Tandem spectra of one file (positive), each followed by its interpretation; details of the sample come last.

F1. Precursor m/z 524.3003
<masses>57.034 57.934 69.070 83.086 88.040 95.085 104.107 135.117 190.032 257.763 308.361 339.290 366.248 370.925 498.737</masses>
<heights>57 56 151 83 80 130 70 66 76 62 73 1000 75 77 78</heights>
<ann>"C3H5O+" "" "C5H9+" "C6H11+" "C3H6NO2+" "C7H11+" "C5H14NO+" "C10H15+" "" "" "" "C21H39O3+ (C3H8NO6P lost)" "" "" ""</ann>
Call: Best ion formula, uncertain: C24H47NO9P+. Observed at 6.1 min.

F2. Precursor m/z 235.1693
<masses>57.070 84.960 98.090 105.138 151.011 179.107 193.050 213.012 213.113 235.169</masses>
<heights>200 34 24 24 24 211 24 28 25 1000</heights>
<ann>"C4H9+ (C11H14O2 lost)" "" "" "" "" "C11H15O2+ (C4H8 lost)" "" "" "" "C15H23O2+ (precursor)"</ann>
Call: [M+H]+ of C15H22O2; best candidate, uncertain: 3,5-Ditert-butyl-4-hydroxybenzaldehyde, CC(C)(C)c1cc(C=O)cc(C(C)(C)C)c1O. Observed at 6.2 min.
Possible structures for C15H22O2 [M+H]+ (probability): 3,5-Ditert-butyl-4-hydroxybenzaldehyde, CC(C)(C)c1cc(C=O)cc(C(C)(C)C)c1O (55%); 3,5-Di-tert-butylsalicylaldehyde, CC(C)(C)c1cc(C=O)c(O)c(C(C)(C)C)c1 (10%); other (35%)

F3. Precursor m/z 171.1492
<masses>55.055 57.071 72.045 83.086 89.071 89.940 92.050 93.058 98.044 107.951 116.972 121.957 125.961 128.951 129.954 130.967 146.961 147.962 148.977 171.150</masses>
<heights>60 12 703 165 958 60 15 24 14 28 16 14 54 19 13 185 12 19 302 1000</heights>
<ann>"C4H7+ (C5H12N2O lost)" "" "C3H6NO+ (C6H13N lost)" "C6H11+ (C3H8N2O lost)" "C3H9N2O+ (C6H10 lost)" "" "" "" "" "" "" "" "" "" "" "" "" "" "" "C9H19N2O+ (precursor)"</ann>
Call: [M+H]+ of C9H18N2O; best candidate, uncertain: 3-Cyclohexyl-1,1-dimethylurea, CN(C)C(=O)NC1CCCCC1. Observed at 6.1 min.
Possible structures for C9H18N2O [M+H]+ (probability): 3-Cyclohexyl-1,1-dimethylurea, CN(C)C(=O)NC1CCCCC1 (58%); other (42%)

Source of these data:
Organism or sample type: Mus musculus
Acquired on: Q Exactive
Study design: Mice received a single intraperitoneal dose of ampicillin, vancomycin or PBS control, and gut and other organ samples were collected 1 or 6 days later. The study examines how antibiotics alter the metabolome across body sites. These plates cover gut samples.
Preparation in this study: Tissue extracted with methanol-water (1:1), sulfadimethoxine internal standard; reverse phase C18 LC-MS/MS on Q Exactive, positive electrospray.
Run details: method: reverse phase C18, positive ESI, Q Exactive; extract: methanol-water (1:1); material: esophagus
Study: ABX 3D Mouse Plates 1-16
Tags: 3DMouse
Repository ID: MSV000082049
